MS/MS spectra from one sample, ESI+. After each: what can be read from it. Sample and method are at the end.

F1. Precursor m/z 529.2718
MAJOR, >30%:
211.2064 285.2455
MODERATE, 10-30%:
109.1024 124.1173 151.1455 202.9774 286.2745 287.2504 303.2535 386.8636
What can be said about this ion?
Fragment formulas: 303.2535 C17H35O4+, 211.2064 C14H27O+, 109.1024 C8H13+. Best ion formula, uncertain: C23H45O11S+. Much of the strong signal is not assigned to this ion. Elutes at 5.8 min.

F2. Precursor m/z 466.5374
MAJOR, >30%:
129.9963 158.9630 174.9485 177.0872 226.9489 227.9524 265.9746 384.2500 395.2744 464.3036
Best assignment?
Best ion formula, uncertain: C32H68N+. A better scan would help confirm this. Much of the strong signal is not assigned to this ion. Elutes at 9.8 min.

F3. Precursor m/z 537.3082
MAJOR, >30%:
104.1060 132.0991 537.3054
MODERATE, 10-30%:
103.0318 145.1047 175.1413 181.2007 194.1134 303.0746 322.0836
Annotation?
Best ion formula, uncertain: C24H52NaO7P2+. This ion alone may not settle the call. Elutes at 6.1 min.

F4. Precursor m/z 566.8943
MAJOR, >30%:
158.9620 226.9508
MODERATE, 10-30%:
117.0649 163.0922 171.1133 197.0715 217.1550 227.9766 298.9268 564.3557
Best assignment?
Likely inorganic or metal-containing ion. A better scan would help confirm this. Estimated probability 0.69. Elutes at 9.0 min.

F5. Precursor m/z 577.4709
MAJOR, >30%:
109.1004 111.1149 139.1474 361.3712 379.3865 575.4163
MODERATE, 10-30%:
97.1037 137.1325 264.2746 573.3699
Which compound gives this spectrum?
Assigned ions: 139.1474 C10H19+, 111.1149 C8H15+. Best ion formula, uncertain: C32H65O8+. Much of the strong signal is not assigned to this ion. Elutes at 7.2 min.

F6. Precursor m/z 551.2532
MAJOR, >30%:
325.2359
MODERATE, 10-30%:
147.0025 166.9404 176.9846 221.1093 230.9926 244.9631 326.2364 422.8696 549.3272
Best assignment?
Best ion formula, uncertain: C23H44NaO11S+. A better scan would help confirm this. Elutes at 5.8 min.

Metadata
Study organism: Scleractinia
MS platform: maXis
Preparation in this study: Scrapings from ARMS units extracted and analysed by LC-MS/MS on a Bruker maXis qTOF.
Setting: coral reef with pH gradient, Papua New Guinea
Method: maXis qTOF LC-MS
Material: ARMS unit scrapings
Project: Papua New Guinea pH gradient ARMS
MassIVE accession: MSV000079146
